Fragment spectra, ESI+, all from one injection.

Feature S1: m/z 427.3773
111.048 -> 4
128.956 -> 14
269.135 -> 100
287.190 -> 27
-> Composition C26H51O4+; not identified further. This scan alone may not settle the call. Some main peaks are unassigned, so the spectrum may be mixed. tR 1.6 min.

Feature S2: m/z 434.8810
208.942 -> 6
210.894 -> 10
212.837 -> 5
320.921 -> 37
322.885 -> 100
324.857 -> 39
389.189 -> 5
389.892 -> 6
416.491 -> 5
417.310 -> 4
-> Likely inorganic or metal-containing ion. Estimated probability 0.80. tR 1.7 min.

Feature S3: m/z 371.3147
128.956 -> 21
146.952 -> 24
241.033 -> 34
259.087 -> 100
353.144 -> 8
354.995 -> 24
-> Composition C22H43O4+; not identified further. This scan alone may not settle the call. Some main peaks are unassigned, so the spectrum may be mixed. tR 1.6 min.

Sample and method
Sample origin: Mus musculus
MS platform: LTQ Orbitrap Velos
Study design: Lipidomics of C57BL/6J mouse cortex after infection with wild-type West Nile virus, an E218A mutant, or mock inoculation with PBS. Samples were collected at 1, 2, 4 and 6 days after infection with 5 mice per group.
Time: 4 days
Material: brain cortex
Method: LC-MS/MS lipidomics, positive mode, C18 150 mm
Extract: MPLEx chloroform/methanol, lipid phase
Strain: C57BL/6J
Treatment: wild-type West Nile virus
Study: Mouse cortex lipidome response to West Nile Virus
Tags: omics, lipidomics, WNV
